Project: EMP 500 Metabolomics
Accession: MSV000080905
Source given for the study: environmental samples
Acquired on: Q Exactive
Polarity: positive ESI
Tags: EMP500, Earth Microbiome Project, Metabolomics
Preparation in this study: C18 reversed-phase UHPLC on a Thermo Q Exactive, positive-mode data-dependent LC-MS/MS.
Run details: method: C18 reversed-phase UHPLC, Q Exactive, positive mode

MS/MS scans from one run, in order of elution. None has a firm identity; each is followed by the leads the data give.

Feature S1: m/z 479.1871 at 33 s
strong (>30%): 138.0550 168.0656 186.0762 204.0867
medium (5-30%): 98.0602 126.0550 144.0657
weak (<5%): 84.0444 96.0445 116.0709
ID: Likely (NAG)(NAM)-None, CC(=O)NC1C(OC2C(CO)OC(O)C(NC(C)=O)C2OC(C)C(=O)O)OC(CO)C(O)C1O or a close isomer (C19H32N2O13, [M+H-H2O]+). Class: Organooxygen compounds.
Ranked candidates: (NAG)(NAM)-None, CC(=O)NC1C(OC2C(CO)OC(O)C(NC(C)=O)C2OC(C)C(=O)O)OC(CO)C(O)C1O as [M+H-H2O]+: 0.48; (NAG)(anNAM)-None, CC(=O)NC1C(OC2C3COC(O3)C(NC(C)=O)C2OC(C)C(=O)O)OC(CO)C(O)C1O as [M+H]+: 0.07; beta-MurNAc-(1->4)-GlcpNAc, CC(=O)NC1C(O)OC(CO)C(OC2OC(CO)C(O)C(OC(C)C(=O)O)C2NC(C)=O)C1O as [M+H-H2O]+: 0.07; CC(=O)NC1C(OC(=O)C(C)OC2C(O)C(CO)OC(O)C2NC(C)=O)OC(CO)C(O)C1O as [M+H-H2O]+: 0.03; none of these: 0.35
Peak formulas, by exact mass: 204.0867 = C8H14NO5+; 186.0762 = C8H12NO4+; 168.0656 = C8H10NO3+; 144.0657 = C6H10NO3+; 138.0550 = C7H8NO2+; 126.0550 = C6H8NO2+; 116.0709 = C5H10NO2+; 98.0602 = C5H8NO+; 84.0444 = C4H6NO+

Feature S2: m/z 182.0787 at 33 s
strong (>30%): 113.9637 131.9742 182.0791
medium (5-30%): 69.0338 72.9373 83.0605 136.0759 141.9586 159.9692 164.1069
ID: The ion is C7H13NNaO3+. This ion alone may not settle the call. Much of the strong signal is not assigned to this ion.

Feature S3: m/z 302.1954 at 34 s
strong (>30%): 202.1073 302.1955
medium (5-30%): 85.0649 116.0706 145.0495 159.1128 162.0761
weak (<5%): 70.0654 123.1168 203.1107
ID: Likely CC1(C)CC(O)CC(C)(C)N1CCOC(=O)CCC(=O)O (C15H27NO5, [M+H]+).
Ranked candidates for C15H27NO5 [M+H]+: CC1(C)CC(O)CC(C)(C)N1CCOC(=O)CCC(=O)O: 0.71; none of these: 0.29
Peak formulas, by exact mass: 302.1955 = C15H28NO5+ precursor; 202.1073 = C9H16NO4+; 162.0761 = C6H12NO4+; 145.0495 = C6H9O4+ (*CCOC(=O)CCC(=O)O); 123.1168 = C9H15+; 116.0706 = C5H10NO2+; 85.0649 = C5H9O+; 70.0654 = C4H8N+

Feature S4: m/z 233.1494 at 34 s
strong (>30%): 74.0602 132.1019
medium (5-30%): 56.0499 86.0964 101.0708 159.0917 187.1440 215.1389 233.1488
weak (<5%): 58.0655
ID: Ion C10H21N2O4+, likely [M+H]+ of C10H20N2O4; structure open. Class: Carboxylic acids and derivatives.
Ranked candidates for C10H20N2O4 [M+H]+: Threonylleucine, CC(C)CC(NC(=O)C(N)C(C)O)C(=O)O: 0.30; Thr-Ile, CCC(C)C(NC(=O)C(N)C(C)O)C(=O)O: 0.10; none of these: 0.60
Peak formulas, by exact mass: 233.1488 = C10H21N2O4+ precursor; 215.1389 = C10H19N2O3+ (H2O lost); 187.1440 = C9H19N2O2+ (CH2O2 lost); 132.1019 = C6H14NO2+; 101.0708 = C4H9N2O+; 86.0964 = C5H12N+; 74.0602 = C3H8NO+; 56.0499 = C3H6N+

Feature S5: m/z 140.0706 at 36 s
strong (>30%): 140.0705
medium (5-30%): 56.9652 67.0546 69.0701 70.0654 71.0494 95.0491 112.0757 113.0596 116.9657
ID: Best ion formula, uncertain: C7H10NO2+.
Peak formulas, by exact mass: 140.0705 = C7H10NO2+ precursor; 113.0596 = C6H9O2+ (HCN lost); 112.0757 = C6H10NO+ (CO lost); 95.0491 = C6H7O+ (CH3NO lost); 71.0494 = C4H7O+ (C3H3NO lost); 70.0654 = C4H8N+ (C3H2O2 lost); 69.0701 = C5H9+ (C2HNO2 lost); 67.0546 = C5H7+ (C2H3NO2 lost)

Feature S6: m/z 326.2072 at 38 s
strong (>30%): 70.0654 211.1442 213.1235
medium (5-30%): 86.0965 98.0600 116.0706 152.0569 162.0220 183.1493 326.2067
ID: [M+H]+ of C16H27N3O4; a weak lead is Ile-Pro-Pro, CCC(C)C(N)C(=O)N1CCCC1C(=O)N1CCCC1C(=O)O or something close to it. Class: Polypeptides.
Ranked candidates for C16H27N3O4 [M+H]+: Ile-Pro-Pro, CCC(C)C(N)C(=O)N1CCCC1C(=O)N1CCCC1C(=O)O: 0.56; Leu-Pro-Pro, CC(C)CC(N)C(=O)N1CCCC1C(=O)N1CCCC1C(=O)O: 0.13; none of these: 0.31
Peak formulas, by exact mass: 326.2067 = C16H28N3O4+ precursor; 213.1235 = C10H17N2O3+; 211.1442 = C11H19N2O2+; 183.1493 = C10H19N2O+; 116.0706 = C5H10NO2+; 98.0600 = C5H8NO+; 86.0965 = C5H12N+; 70.0654 = C4H8N+

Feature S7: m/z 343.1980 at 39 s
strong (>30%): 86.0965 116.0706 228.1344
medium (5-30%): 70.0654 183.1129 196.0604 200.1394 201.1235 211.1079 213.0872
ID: [M+H]+ of C15H26N4O5; a weak lead is Leu-Asn-Pro, CC(C)CC(N)C(=O)NC(CC(N)=O)C(=O)N1CCCC1C(=O)O or something close to it. Class: Polypeptides.
Ranked candidates for C15H26N4O5 [M+H]+: Leu-Asn-Pro, CC(C)CC(N)C(=O)NC(CC(N)=O)C(=O)N1CCCC1C(=O)O: 0.52; Ile-Asn-Pro, CCC(C)C(N)C(=O)NC(CC(N)=O)C(=O)N1CCCC1C(=O)O: 0.08; none of these: 0.40
Peak formulas, by exact mass: 228.1344 = C10H18N3O3+; 213.0872 = C9H13N2O4+; 211.1079 = C10H15N2O3+; 201.1235 = C9H17N2O3+; 200.1394 = C9H18N3O2+; 196.0604 = C9H10NO4+; 183.1129 = C9H15N2O2+; 116.0706 = C5H10NO2+; 86.0965 = C5H12N+; 70.0654 = C4H8N+

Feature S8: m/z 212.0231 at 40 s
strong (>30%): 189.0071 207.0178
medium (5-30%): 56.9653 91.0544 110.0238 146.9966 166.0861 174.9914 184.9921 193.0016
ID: Likely metal adduct ion.

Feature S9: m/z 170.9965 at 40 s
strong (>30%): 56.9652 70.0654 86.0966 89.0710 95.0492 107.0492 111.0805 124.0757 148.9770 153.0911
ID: Likely inorganic or metal-containing ion. A better scan would help confirm this.

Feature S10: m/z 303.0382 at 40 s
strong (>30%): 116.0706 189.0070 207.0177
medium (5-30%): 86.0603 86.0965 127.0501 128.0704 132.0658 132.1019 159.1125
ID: Likely metal adduct ion. A better scan would help confirm this.

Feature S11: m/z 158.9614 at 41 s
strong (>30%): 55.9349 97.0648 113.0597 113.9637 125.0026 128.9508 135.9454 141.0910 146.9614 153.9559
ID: Likely inorganic or metal-containing ion.

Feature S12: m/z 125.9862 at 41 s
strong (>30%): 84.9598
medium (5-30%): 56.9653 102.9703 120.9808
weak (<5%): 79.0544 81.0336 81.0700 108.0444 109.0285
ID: Probably not a sample metabolite as such: calcium adduct ion, CaC3H4NO2+.

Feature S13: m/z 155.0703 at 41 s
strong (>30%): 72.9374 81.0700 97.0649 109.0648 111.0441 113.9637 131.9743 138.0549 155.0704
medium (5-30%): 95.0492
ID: The ion is C8H11O3+.
Peak formulas, by exact mass: 155.0704 = C8H11O3+ precursor; 111.0441 = C6H7O2+ (C2H4O lost); 109.0648 = C7H9O+ (CH2O2 lost); 97.0649 = C6H9O+ (C2H2O2 lost); 95.0492 = C6H7O+ (C2H4O2 lost); 81.0700 = C6H9+ (C2H2O3 lost)

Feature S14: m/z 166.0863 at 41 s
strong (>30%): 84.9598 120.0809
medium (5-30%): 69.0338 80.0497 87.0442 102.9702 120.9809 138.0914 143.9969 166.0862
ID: The ion is C9H12NO2+. Much of the strong signal is not assigned to this ion.

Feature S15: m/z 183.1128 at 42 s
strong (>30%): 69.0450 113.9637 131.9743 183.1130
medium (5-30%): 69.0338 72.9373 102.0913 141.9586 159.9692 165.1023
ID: Best ion formula, uncertain: C9H15N2O2+. A better scan would help confirm this. Much of the strong signal is not assigned to this ion.

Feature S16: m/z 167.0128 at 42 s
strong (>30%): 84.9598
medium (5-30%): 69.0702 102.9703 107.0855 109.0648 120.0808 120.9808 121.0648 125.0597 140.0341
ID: Probably not a sample metabolite as such: calcium adduct ion, CaC5H7N2O2+.

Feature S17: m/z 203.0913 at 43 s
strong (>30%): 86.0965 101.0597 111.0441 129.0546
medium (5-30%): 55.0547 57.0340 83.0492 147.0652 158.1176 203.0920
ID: Precursor loses C6H10O4 to 57.0340. By mass alone: 129.0546 C6H9O3+, 111.0441 C6H7O2+, 101.0597 C5H9O2+, 83.0492 C5H7O+, 57.0340 C3H5O+, 55.0547 C4H7+.

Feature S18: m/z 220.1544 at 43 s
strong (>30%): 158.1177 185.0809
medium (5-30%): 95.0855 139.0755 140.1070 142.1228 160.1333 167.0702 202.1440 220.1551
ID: Ion C10H22NO4+, likely [M+H]+ of C10H21NO4; structure open. A better scan would help confirm this.
Peak formulas, by exact mass: 220.1551 = C10H22NO4+ precursor; 202.1440 = C10H20NO3+ (H2O lost); 160.1333 = C8H18NO2+ (C2H4O2 lost); 158.1177 = C8H16NO2+ (C2H6O2 lost); 142.1228 = C8H16NO+ (C2H6O3 lost); 140.1070 = C8H14NO+ (C2H8O3 lost); 139.0755 = C8H11O2+ (C2H11NO2 lost); 95.0855 = C7H11+

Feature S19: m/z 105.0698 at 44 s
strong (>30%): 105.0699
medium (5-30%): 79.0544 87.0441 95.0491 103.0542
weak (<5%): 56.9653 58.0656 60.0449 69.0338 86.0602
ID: The ion is C8H9+.

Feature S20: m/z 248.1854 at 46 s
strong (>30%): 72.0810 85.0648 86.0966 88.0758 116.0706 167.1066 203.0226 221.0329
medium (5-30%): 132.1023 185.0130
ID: Best ion formula, uncertain: C12H26NO4+.
Peak formulas, by exact mass: 167.1066 = C10H15O2+ (C2H11NO2 lost); 132.1023 = C6H14NO2+; 116.0706 = C5H10NO2+; 88.0758 = C4H10NO+; 86.0966 = C5H12N+; 85.0648 = C5H9O+; 72.0810 = C4H10N+

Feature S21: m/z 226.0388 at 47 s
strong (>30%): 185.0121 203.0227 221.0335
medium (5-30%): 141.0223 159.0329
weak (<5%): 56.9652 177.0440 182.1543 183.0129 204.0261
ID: Probably not a sample metabolite as such: calcium adduct ion, CaC8H12NO4+.

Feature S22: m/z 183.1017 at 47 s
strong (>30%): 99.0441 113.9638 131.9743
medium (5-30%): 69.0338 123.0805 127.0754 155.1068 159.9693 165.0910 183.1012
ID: Ion C10H15O3+, likely [M+H]+ of C10H14O3; structure open.
Peak formulas, by exact mass: 183.1012 = C10H15O3+ precursor; 165.0910 = C10H13O2+ (H2O lost); 155.1068 = C9H15O2+ (CO lost); 127.0754 = C7H11O2+ (C3H4O lost); 123.0805 = C8H11O+ (C2H4O2 lost); 99.0441 = C5H7O2+ (C5H8O lost); 69.0338 = C4H5O+

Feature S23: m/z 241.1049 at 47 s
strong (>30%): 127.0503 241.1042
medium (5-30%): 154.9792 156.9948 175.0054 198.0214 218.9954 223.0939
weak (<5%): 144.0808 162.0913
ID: Precursor loses H2O to 223.0939.

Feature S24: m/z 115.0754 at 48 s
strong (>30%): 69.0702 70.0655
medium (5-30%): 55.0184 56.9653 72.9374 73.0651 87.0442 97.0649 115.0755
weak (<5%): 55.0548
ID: Precursor loses C2H2O to 73.0651, CH2O2 to 69.0702. By mass alone: 97.0649 C6H9O+, 87.0442 C4H7O2+, 73.0651 C4H9O+, 70.0655 C4H8N+, 69.0702 C5H9+, 55.0184 C3H3O+. Often a marker: 70.0655 (proline immonium); isomers are possible.

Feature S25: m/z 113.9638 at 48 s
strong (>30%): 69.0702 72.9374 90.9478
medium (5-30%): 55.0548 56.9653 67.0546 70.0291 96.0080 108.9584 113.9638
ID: Probably not a sample metabolite as such: iron adduct ion, FeC2H4NO+.

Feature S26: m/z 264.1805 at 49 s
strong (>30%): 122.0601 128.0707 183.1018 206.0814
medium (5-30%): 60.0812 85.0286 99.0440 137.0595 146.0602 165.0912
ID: Best ion formula, uncertain: C12H26NO5+. A better scan would help confirm this.
Ranked candidates for C12H25NO5 [M+H]+: CCC(C)C(C)NC(C=O)C(O)C(O)C(O)CO: 0.20; CCCCCCNC(C=O)C(O)C(O)C(O)CO: 0.11; CC(O)CCC(O)CCC1NC(CO)C(O)C1O: 0.07; none of these: 0.62
Peak formulas, by exact mass: 183.1018 = C10H15O3+ (C2H11NO2 lost); 165.0912 = C10H13O2+ (C2H13NO3 lost); 137.0595 = C8H9O2+; 128.0707 = C6H10NO2+; 122.0601 = C7H8NO+; 99.0440 = C5H7O2+; 85.0286 = C4H5O2+; 60.0812 = C3H10N+

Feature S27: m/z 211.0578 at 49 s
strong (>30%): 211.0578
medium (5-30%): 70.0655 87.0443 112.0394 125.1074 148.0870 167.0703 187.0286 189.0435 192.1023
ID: By mass alone: 87.0443 C4H7O2+.

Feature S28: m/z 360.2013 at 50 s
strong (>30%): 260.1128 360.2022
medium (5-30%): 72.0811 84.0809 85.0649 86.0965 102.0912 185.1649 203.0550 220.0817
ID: Ion C17H30NO7+, likely [M+H]+ of C17H29NO7; structure open. A better scan would help confirm this.
Ranked candidates for C17H29NO7 [M+H]+: CC1(C)CC(OC(=O)CC(CC(=O)O)C(=O)O)CC(C)(C)N1CCO (in silico): 0.11; none of these: 0.89
Peak formulas, by exact mass: 360.2022 = C17H30NO7+ precursor; 260.1128 = C11H18NO6+; 220.0817 = C8H14NO6+; 203.0550 = C8H11O6+; 102.0912 = C5H12NO+; 86.0965 = C5H12N+; 85.0649 = C5H9O+; 84.0809 = C5H10N+; 72.0811 = C4H10N+

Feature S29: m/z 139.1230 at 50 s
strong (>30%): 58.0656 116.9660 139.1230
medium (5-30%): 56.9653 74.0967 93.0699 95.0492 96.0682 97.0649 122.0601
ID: Best ion formula, uncertain: C8H15N2+.

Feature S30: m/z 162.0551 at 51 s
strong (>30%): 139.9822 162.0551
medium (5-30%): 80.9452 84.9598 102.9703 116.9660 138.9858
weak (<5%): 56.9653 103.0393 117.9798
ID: Probably not a sample metabolite as such: magnesium adduct ion, MgC3H12N3OS+.

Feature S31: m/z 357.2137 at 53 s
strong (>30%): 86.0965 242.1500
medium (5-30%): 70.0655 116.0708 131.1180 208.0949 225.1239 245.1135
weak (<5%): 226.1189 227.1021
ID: Ion C16H29N4O5+, likely [M+H]+ of C16H28N4O5; structure open. A better scan would help confirm this.
Peak formulas, by exact mass: 245.1135 = C10H17N2O5+; 242.1500 = C11H20N3O3+; 227.1021 = C10H15N2O4+; 226.1189 = C10H16N3O3+; 225.1239 = C11H17N2O3+; 131.1180 = C6H15N2O+; 116.0708 = C5H10NO2+; 86.0965 = C5H12N+; 70.0655 = C4H8N+

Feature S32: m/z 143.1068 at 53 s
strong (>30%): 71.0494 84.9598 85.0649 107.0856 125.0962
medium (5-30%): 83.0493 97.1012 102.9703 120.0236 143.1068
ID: Ion C8H15O2+, likely [M+H]+ of C8H14O2; structure open.
Peak formulas, by exact mass: 143.1068 = C8H15O2+ precursor; 125.0962 = C8H13O+ (H2O lost); 107.0856 = C8H11+ (2 H2O lost); 97.1012 = C7H13+ (CH2O2 lost); 85.0649 = C5H9O+ (C3H6O lost); 83.0493 = C5H7O+ (C3H8O lost); 71.0494 = C4H7O+ (C4H8O lost)

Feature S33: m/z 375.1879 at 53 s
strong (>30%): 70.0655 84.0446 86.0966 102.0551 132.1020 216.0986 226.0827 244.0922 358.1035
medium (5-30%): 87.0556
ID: Ion C15H27N4O7+, likely [M+H]+ of C15H26N4O7; structure open.
Ranked candidates for C15H26N4O7 [M+H]+: Asn-Glu-Ile, CCC(C)C(NC(=O)C(CCC(=O)O)NC(=O)C(N)CC(N)=O)C(=O)O: 0.09; Asn-Glu-Leu, CC(C)CC(NC(=O)C(CCC(=O)O)NC(=O)C(N)CC(N)=O)C(=O)O: 0.06; none of these: 0.85
Peak formulas, by exact mass: 244.0922 = C9H14N3O5+; 226.0827 = C9H12N3O4+; 216.0986 = C8H14N3O4+; 132.1020 = C6H14NO2+; 102.0551 = C4H8NO2+; 87.0556 = C3H7N2O+; 86.0966 = C5H12N+; 84.0446 = C4H6NO+; 70.0655 = C4H8N+

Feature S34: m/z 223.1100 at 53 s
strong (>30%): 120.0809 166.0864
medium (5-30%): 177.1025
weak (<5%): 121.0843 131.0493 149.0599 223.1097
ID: [M+H]+ of C11H14N2O3; a weak lead is Glycyl-phenylalanine, NCC(=O)NC(Cc1ccccc1)C(=O)O or something close to it.
Ranked candidates for C11H14N2O3 [M+H]+: Glycyl-phenylalanine, NCC(=O)NC(Cc1ccccc1)C(=O)O: 0.11; none of these: 0.89
Peak formulas, by exact mass: 223.1097 = C11H15N2O3+ precursor; 177.1025 = C10H13N2O+ (CH2O2 lost); 166.0864 = C9H12NO2+ (C2H3NO lost); 120.0809 = C8H10N+
